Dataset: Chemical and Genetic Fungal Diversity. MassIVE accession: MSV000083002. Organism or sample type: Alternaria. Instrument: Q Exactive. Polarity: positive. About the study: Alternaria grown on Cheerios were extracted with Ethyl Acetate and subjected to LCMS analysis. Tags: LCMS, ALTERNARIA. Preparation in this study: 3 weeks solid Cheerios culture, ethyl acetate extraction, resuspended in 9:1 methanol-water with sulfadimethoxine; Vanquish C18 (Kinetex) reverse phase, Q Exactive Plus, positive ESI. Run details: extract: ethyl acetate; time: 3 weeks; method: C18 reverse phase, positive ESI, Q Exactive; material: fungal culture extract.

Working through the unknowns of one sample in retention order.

{"Spectrum": "F1", "RtSec": 270, "PrecursorCharge": "1+", "Precursor": 412.2316, "peaks": [[81.0697, 309, "C6H9+"], [93.0697, 266, "C7H9+"], [95.0489, 337, "C6H7O+"], [95.0854, 290, "C7H11+"], [107.0853, 385, "C8H11+"], [109.0646, 284, "C7H9O+"], [109.1009, 351, "C8H13+"], [115.0387, 288, "C5H7O3+"], [119.0853, 285, "C9H11+"], [145.1010, 384, "C11H13+"], [167.0699, 1000, "C9H11O3+"], [195.0648, 683, "C10H11O4+"], [213.0751, 867, "C10H13O5+ (loss of C11H21NO2)"], [233.1532, 298, "C15H21O2+ (loss of C6H13NO5)"], [259.1295, 586], [341.1737, 393, "C21H25O4+ (loss of H9NO3)"], [359.1842, 622, "C21H27O5+ (loss of 2 H2O + NH3)"], [377.1945, 448, "C21H29O6+ (loss of H2O + NH3)"]]}
Composition C21H34NO7+; not identified further. This scan alone may not settle the call. Confidence 0.94.

{"Spectrum": "F2", "RtSec": 270, "PrecursorCharge": "1+", "Precursor": 405.2464, "peaks": [[72.0807, 10, "C4H10N+"], [81.0697, 12, "C6H9+"], [107.0853, 12, "C8H11+"], [109.1012, 10, "C8H13+"], [133.1009, 14, "C10H13+"], [145.1008, 10, "C11H13+"], [147.1165, 12, "C11H15+"], [198.0760, 22, "C9H12NO4+"], [220.0595, 13, "C11H10NO4+ (loss of C8H24N3Na)"], [233.1162, 14, "C14H17O3+ (loss of C5H17N4NaO)"], [306.1416, 22, "C13H21N3NaO4+ (loss of C6H13N)"], [344.1482, 15], [348.1876, 11, "C16H27N3NaO4+ (loss of C3H7N)"], [369.2284, 18], [377.2514, 23, "C18H34N4NaO3+ (loss of CO)"], [386.1971, 45], [387.1803, 16], [405.2474, 1000, "C19H34N4NaO4+ precursor"]]}
C19H34N4NaO4+; most likely C19H34N4O4 as [M+Na]+. No structure assigned. Class: Carboxylic acids and derivatives. Another ion of the same compound would help confirm this. Confidence 0.93.

{"Spectrum": "F3", "RtSec": 271, "PrecursorCharge": "1+", "Precursor": 295.2261, "peaks": [[71.0854, 167, "C5H11+"], [81.0697, 209, "C6H9+"], [85.0646, 205, "C5H9O+"], [95.0853, 186, "C7H11+"], [99.0802, 176, "C6H11O+ (loss of C12H20O2)"], [105.0696, 192, "C8H9+ (loss of C10H22O3)"], [107.0853, 163, "C8H11+ (loss of C10H20O3)"], [109.1009, 250, "C8H13+ (loss of C10H18O3)"], [111.0438, 154, "C6H7O2+ (loss of C12H24O)"], [119.0853, 187, "C9H11+ (loss of C9H20O3)"], [129.0543, 1000, "C6H9O3+ (loss of C12H22)"], [133.1008, 229, "C10H13+ (loss of C8H18O3)"], [141.0543, 395, "C7H9O3+ (loss of C11H22)"], [147.1164, 578, "C11H15+ (loss of C7H16O3)"], [161.0957, 175, "C11H13O+ (loss of C7H18O2)"], [165.1269, 156, "C11H17O+ (loss of C7H14O2)"], [177.1270, 170, "C12H17O+ (loss of C6H14O2)"], [277.2151, 269, "C18H29O2+ (loss of H2O)"]]}
C18H31O3+; most likely C18H30O3 as [M+H]+. No structure assigned. Confidence 0.86.

{"Spectrum": "F4", "RtSec": 271, "PrecursorCharge": "1+", "Precursor": 421.2396, "peaks": [[177.0879, 1000, "C7H9N6+"], [178.0919, 45], [207.0984, 956, "C8H11N6O+"], [208.1015, 53], [253.1402, 65], [283.1506, 532], [284.1535, 45], [301.1612, 45, "C11H21N6O4+ (loss of C5H12O3)"], [329.1922, 64, "C13H25N6O4+ (loss of C3H8O3)"]]}
[M+H]+ of C16H32N6O7, probably COCOCN(COC)c1nc(N(COC)COC)nc(N(COC)COC)n1. Class: Organonitrogen compounds. Confidence 0.76.
Ranked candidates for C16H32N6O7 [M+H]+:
0.76 COCOCN(COC)c1nc(N(COC)COC)nc(N(COC)COC)n1
0.24 other

{"Spectrum": "F5", "RtSec": 272, "PrecursorCharge": "1+", "Precursor": 443.2212, "peaks": [[85.0646, 42, "C5H9O+"], [95.0489, 24, "C6H7O+"], [113.0594, 22, "C6H9O2+"], [177.0880, 89], [207.0985, 71], [265.1581, 32], [281.1472, 17], [283.1714, 36, "C8H23N6O5+ (loss of C8H9NaO2)"], [311.1996, 20], [351.1747, 25, "C13H24N6NaO4+ (loss of C3H8O3)"], [381.1844, 165, "C14H26N6NaO5+ (loss of C2H6O2)"], [382.1874, 18], [383.2002, 55, "C14H28N6NaO5+ (loss of C2H4O2)"], [389.2455, 18], [407.2564, 77], [413.2107, 117, "C15H30N6NaO6+ (loss of CH2O)"], [425.2669, 91], [443.2213, 1000, "C16H32N6NaO7+ precursor"]]}
[M+Na]+ of C16H32N6O7; a weak lead is COCOCN(COC)c1nc(N(COC)COC)nc(N(COC)COC)n1 or something close to it. Confidence 0.51.
Ranked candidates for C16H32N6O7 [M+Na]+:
0.20 COCOCN(COC)c1nc(N(COC)COC)nc(N(COC)COC)n1
0.04 COCN(COC)c1nc(N(COC)COC)nc(N(COC)COCCO)n1 (in silico)
0.76 other

{"Spectrum": "F6", "RtSec": 273, "PrecursorCharge": "1+", "Precursor": 267.1586, "peaks": [[81.0697, 85, "C6H9+ (loss of C9H14O4)"], [97.1010, 150, "C7H13+ (loss of C8H10O4)"], [99.0438, 83, "C5H7O2+ (loss of C10H16O2)"], [107.0853, 165, "C8H11+ (loss of C7H12O4)"], [111.0438, 123, "C6H7O2+ (loss of C9H16O2)"], [125.0958, 73, "C8H13O+ (loss of C7H10O3)"], [137.0594, 1000, "C8H9O2+ (loss of C7H14O2)"], [175.1476, 73, "C13H19+ (loss of C2H4O4)"], [185.1321, 81, "C14H17+ (loss of CH6O4)"], [203.1425, 124, "C14H19O+ (loss of CH2O2 + H2O)"], [213.1270, 93, "C15H17O+ (loss of 3 H2O)"], [221.1533, 87, "C14H21O2+ (loss of CH2O2)"], [225.1269, 74], [231.1374, 77, "C15H19O2+ (loss of 2 H2O)"], [236.0986, 137], [245.1041, 374], [249.1480, 374, "C15H21O3+ (loss of H2O)"], [267.1595, 341, "C15H23O4+ precursor"]]}
C15H23O4+; most likely C15H22O4 as [M+H]+. No structure assigned. Confidence 0.81.

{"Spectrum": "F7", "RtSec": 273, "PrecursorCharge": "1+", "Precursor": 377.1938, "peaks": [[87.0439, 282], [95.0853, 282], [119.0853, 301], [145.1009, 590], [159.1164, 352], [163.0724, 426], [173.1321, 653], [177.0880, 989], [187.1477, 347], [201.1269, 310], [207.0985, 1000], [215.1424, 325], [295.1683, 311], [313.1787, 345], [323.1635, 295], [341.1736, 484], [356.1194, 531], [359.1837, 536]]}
Losses from the precursor: H2O to 359.1837, 2 H2O to 341.1736, CH2O2 + H2O to 313.1787, C6H10O5 to 215.1424. Small ions: 173.1321 C13H17+, 159.1164 C12H15+, 145.1009 C11H13+, 119.0853 C9H11+, 95.0853 C7H11+, 87.0439 C4H7O2+.

{"Spectrum": "F8", "RtSec": 273, "PrecursorCharge": "1+", "Precursor": 387.2130, "peaks": [[58.0653, 190], [132.0806, 107], [155.1539, 36], [183.1489, 26], [188.0700, 32], [189.1020, 46], [217.0971, 35], [245.1042, 51], [247.1663, 407, "C14H24NaO2+ (loss of C7H8O3)"], [248.1700, 32], [256.1803, 88], [284.1742, 24], [301.1539, 24], [302.1492, 31], [302.1853, 62, "C17H27NaO3+•"], [317.1514, 27], [358.2116, 117, "C20H31NaO4+•"], [387.2119, 1000, "C21H32NaO5+ precursor"]]}
C21H32NaO5+; most likely C21H32O5 as [M+Na]+. No structure assigned. Confidence 0.74.
Ranked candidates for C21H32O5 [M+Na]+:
0.14 Talarolutin B, CC1CC(=O)C2=C(O1)OC1(C)CCC3C(C)(C)C(O)CC(O)C3(C)C1C2
0.03 Tricycloalternarene 6a, CC(CCC(O)C(C)(C)O)C1=CCC2(C)OC3=C(CC12)C(=O)CCC3O
0.03 Tricycloalternarene 6b, CC(CCC(O)C(C)(C)O)C1=CCC2(C)OC3=C(CC12)C(=O)C(O)CC3
0.80 other

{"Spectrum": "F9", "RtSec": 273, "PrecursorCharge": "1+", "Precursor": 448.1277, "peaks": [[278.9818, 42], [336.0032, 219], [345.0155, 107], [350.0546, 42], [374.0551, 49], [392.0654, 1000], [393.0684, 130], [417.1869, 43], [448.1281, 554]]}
Likely metal adduct ion. Confidence 0.50.

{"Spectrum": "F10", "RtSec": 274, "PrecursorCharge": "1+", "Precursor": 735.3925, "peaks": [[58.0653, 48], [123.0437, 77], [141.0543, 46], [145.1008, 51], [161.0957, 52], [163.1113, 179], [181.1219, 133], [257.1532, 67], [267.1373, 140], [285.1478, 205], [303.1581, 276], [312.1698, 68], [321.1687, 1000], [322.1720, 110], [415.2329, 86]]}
Ranked ion formulas (unconfirmed): C39H59O13+ 0.75. If right, neutral C39H58O13, [M+H]+. If C39H59O13+: assigned ions: 415.2329 C21H35O8+, 321.1687 C18H25O5+, 303.1581 C18H23O4+, 285.1478 C18H21O3+, 267.1373 C18H19O2+, 257.1532 C17H21O2+, 181.1219 C11H17O2+, 163.1113 C11H15O+, 161.0957 C11H13O+, 145.1008 C11H13+, 141.0543 C7H9O3+, 123.0437 C7H7O2+.

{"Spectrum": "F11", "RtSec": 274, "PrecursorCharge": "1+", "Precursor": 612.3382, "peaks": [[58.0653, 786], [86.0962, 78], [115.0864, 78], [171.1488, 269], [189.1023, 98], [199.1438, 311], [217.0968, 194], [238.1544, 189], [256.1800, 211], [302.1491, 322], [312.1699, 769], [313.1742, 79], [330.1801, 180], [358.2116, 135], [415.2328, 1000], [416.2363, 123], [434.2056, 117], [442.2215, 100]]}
Small ions: 171.1488 C9H19N2O+, 115.0864 C5H11N2O+, 86.0962 C5H12N+, 58.0653 C3H8N+. Ranked ion formulas (unconfirmed): C32H46N5O7+ 0.19.

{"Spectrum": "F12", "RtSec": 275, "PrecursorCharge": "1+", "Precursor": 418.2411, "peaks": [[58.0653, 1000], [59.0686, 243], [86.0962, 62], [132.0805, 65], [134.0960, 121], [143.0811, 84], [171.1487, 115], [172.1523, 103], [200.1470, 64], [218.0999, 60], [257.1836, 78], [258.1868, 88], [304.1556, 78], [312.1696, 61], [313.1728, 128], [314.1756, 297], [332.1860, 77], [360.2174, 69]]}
Small ions: 171.1487 C9H19N2O+, 143.0811 C6H11N2O2+, 134.0960 C9H12N+, 132.0805 C9H10N+, 86.0962 C5H12N+, 58.0653 C3H8N+.

{"Spectrum": "F13", "RtSec": 275, "PrecursorCharge": "1+", "Precursor": 829.4577, "peaks": [[58.0653, 874, "C3H8N+"], [86.0962, 59, "C5H12N+"], [115.0863, 48, "C5H11N2O+"], [132.0804, 67, "C9H10N+"], [171.1487, 335, "C9H19N2O+"], [189.1017, 121, "C11H13N2O+"], [199.1436, 395, "C10H19N2O2+"], [217.0966, 196, "C12H13N2O2+"], [238.1543, 140, "C12H20N3O2+"], [256.1802, 141, "C16H22N3+"], [302.1492, 281, "C16H20N3O3+"], [312.1697, 619, "C18H22N3O2+"], [313.1737, 50], [330.1803, 199, "C18H24N3O3+"], [358.2115, 191, "C20H28N3O3+"], [415.2327, 1000], [416.2358, 125]]}
Tentative composition C44H61N8O8+. Confidence 0.81.

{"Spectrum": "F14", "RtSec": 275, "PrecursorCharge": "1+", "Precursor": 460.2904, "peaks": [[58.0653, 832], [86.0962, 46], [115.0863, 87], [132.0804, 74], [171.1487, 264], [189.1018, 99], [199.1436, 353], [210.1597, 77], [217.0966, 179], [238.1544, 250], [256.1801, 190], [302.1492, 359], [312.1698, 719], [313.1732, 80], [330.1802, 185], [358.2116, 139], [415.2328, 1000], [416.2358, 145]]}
Losses from the precursor: C2H7N to 415.2328. Small ions: 171.1487 C9H19N2O+, 132.0804 C9H10N+, 115.0863 C5H11N2O+, 58.0653 C3H8N+. Ranked ion formulas (unconfirmed): C24H38N5O4+ 0.23.

{"Spectrum": "F15", "RtSec": 275, "PrecursorCharge": "1+", "Precursor": 846.4828, "peaks": [[171.1487, 122, "C9H19N2O+"], [199.1436, 174, "C10H19N2O2+"], [217.0966, 76, "C12H13N2O2+"], [238.1544, 93, "C12H20N3O2+"], [256.1802, 61, "C16H22N3+"], [302.1490, 167, "C16H20N3O3+"], [312.1697, 362, "C18H22N3O2+"], [330.1802, 82, "C18H24N3O3+"], [358.2112, 71, "C20H28N3O3+"], [415.2325, 1000], [416.2359, 113], [437.2144, 50]]}
[2M+NH4]+ of C22H30N4O4; probably Tentoxin, CC(C)CC1NC(=O)C(C)N(C)C(=O)CNC(=O)C(=Cc2ccccc2)N(C)C1=O or a near isomer. Another ion of the same compound would help confirm this. Confidence 0.79.
